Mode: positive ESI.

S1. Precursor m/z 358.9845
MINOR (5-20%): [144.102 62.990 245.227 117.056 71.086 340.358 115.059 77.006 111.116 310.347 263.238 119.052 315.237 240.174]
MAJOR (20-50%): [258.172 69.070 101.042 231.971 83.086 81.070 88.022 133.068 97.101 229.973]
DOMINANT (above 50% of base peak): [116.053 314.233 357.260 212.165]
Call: Small ions: 144.102 C7H14NO2+, 111.116 C8H15+, 83.086 C6H11+, 81.070 C6H9+, 71.086 C5H11+, 69.070 C5H9+. No confident formula. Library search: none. RT 39.2 min.

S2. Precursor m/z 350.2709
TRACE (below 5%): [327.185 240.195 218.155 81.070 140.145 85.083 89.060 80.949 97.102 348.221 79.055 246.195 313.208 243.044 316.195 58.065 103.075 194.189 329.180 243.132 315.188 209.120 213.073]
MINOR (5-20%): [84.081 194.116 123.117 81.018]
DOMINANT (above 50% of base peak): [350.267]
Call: Small ions: 123.117 C9H15+, 103.075 C5H11O2+, 89.060 C4H9O2+, 84.081 C5H10N+, 81.070 C6H9+, 79.055 C6H7+, 58.065 C3H8N+. Often a marker: 89.060 (polyethylene glycol unit), 84.081 (lysine or pipecolate immonium); isomers are possible. No confident formula. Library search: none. RT 39.1 min.

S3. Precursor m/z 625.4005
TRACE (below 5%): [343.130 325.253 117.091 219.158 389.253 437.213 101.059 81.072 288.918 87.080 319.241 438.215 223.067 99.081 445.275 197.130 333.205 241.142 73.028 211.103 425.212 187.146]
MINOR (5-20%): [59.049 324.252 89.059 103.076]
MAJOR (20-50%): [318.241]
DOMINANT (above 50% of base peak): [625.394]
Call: Small ions: 117.091 C6H13O2+, 99.081 C6H11O+, 87.080 C5H11O+, 73.028 C3H5O2+, 59.049 C3H7O+. No confident formula. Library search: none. RT 39.3 min.

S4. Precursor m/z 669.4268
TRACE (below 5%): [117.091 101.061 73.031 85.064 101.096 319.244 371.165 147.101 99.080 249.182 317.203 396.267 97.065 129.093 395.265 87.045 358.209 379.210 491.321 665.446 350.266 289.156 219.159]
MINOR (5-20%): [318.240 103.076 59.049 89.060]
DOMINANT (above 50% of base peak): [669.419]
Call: Small ions: 147.101 C7H15O3+, 117.091 C6H13O2+, 103.076 C5H11O2+, 101.096 C6H13O+, 99.080 C6H11O+, 97.065 C6H9O+, 89.060 C4H9O2+, 59.049 C3H7O+. Often a marker: 89.060 (polyethylene glycol unit); isomers are possible. No confident formula. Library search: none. RT 39.0 min.

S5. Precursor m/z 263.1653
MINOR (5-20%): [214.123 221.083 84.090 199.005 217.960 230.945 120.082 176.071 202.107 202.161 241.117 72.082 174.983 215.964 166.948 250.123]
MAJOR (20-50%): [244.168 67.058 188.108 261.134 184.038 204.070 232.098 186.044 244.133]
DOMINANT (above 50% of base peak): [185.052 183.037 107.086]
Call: No confident formula. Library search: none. RT 39.2 min.

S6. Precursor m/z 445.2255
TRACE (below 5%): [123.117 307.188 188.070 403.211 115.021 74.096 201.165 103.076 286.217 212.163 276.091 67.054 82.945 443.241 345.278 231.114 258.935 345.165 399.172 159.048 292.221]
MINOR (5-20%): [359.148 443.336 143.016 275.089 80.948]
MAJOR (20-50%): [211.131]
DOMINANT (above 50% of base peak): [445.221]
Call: Losses from the precursor: C2H2O to 403.211. Small ions: 123.117 C9H15+, 74.096 C4H12N+, 67.054 C5H7+. No confident formula. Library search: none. RT 39.3 min.

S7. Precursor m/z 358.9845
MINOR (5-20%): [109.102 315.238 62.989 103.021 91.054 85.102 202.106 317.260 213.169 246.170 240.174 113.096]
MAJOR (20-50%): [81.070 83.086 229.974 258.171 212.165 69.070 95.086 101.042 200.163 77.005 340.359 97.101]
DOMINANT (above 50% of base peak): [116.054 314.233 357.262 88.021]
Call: Small ions: 109.102 C8H13+, 97.101 C7H13+, 95.086 C7H11+, 91.054 C7H7+, 85.102 C6H13+, 83.086 C6H11+, 81.070 C6H9+, 69.070 C5H9+. Often a marker: 91.054 (benzyl or tropylium); isomers are possible. No confident formula. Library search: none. RT 39.1 min.

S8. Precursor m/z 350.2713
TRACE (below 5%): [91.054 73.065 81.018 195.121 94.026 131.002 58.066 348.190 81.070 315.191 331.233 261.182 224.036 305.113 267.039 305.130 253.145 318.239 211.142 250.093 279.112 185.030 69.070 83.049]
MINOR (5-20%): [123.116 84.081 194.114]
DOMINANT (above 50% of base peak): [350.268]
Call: Small ions: 123.116 C9H15+, 91.054 C7H7+, 84.081 C5H10N+, 83.049 C5H7O+, 81.070 C6H9+, 73.065 C4H9O+, 69.070 C5H9+, 58.066 C3H8N+. Often a marker: 91.054 (benzyl or tropylium), 84.081 (lysine or pipecolate immonium); isomers are possible. No confident formula. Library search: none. RT 39.1 min.

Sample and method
Mass spectrometer: maXis
Study design: Paired omics dataset of Pseudomonas, Streptomyces and Nocardia strains grown in different media, with medium controls and blanks. Metabolites were profiled by LC-MS for molecular networking.
Preparation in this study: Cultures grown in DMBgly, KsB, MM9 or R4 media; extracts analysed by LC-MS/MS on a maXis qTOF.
Medium: MM9
Run type: medium control
Project: Dataset Creation from GNPS Molcular Networking - Pseudomonas, streptomycetes, and Nocardia spp.
Accession: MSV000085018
